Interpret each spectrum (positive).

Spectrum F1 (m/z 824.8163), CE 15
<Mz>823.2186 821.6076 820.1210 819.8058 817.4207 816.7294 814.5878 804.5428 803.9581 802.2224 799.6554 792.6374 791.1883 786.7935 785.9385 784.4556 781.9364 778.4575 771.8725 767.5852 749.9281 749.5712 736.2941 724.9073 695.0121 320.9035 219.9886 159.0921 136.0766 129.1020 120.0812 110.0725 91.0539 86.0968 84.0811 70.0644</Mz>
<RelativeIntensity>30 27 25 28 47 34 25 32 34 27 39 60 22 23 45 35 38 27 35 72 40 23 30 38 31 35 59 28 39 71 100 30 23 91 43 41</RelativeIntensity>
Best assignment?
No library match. Formula: undetermined. The spectrum may be mixed. It comes off at 8.2 min.

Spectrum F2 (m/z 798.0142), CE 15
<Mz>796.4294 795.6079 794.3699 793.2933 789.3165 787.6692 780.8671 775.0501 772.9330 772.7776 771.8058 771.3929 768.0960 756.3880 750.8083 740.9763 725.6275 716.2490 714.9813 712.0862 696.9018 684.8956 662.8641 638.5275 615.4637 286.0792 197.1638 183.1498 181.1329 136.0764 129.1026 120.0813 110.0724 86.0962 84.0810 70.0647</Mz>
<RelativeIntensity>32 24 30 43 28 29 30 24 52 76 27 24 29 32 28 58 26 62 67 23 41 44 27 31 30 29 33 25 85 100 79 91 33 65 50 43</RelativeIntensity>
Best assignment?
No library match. Formula: undetermined. The spectrum may be mixed. It comes off at 8.2 min.

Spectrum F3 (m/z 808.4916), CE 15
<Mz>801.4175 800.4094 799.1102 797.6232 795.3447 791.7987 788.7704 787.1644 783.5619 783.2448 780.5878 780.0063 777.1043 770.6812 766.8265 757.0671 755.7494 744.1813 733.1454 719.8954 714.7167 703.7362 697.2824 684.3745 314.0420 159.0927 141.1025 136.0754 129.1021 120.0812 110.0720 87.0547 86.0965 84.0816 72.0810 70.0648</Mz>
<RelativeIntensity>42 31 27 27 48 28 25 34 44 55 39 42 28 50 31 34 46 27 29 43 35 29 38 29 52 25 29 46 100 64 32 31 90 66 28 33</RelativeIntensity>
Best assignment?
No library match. Formula: undetermined. The spectrum may be mixed. It comes off at 8.3 min.

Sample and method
Acquired on: Waters SYNAPT G2-S
